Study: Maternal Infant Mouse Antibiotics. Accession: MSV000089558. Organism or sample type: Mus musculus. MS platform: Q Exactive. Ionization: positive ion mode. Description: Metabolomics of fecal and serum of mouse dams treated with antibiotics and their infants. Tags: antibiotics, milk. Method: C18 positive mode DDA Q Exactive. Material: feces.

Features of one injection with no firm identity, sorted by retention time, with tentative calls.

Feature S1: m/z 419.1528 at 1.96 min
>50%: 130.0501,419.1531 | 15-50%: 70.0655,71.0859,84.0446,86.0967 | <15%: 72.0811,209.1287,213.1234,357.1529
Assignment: By mass alone: 130.0501 C5H8NO3+, 86.0967 C5H12N+, 84.0446 C4H6NO+, 72.0811 C4H10N+, 71.0859 C5H11+, 70.0655 C4H8N+. Commonly read as 86.0967 (leucine or isoleucine immonium), 84.0446 (glutamate or glutamine fragment), 70.0655 (proline immonium), though other structures fit.

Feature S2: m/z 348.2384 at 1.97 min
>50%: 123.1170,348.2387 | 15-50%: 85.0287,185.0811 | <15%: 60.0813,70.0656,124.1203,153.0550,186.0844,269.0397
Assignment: By mass alone: 123.1170 C9H15+, 85.0287 C4H5O2+, 70.0656 C4H8N+, 60.0813 C3H10N+. Commonly read as 85.0287 (the acylcarnitine marker), though other structures fit. Tentative formulas, best first: C17H34NO6+, score 0.60.

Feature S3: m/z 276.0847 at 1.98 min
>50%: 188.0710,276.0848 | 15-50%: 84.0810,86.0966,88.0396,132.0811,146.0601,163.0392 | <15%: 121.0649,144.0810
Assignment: C12H15NNaO5+; most likely C12H15NO5 as [M+Na]+. No structure assigned. This ion alone may not settle the call. Estimated probability 0.86.
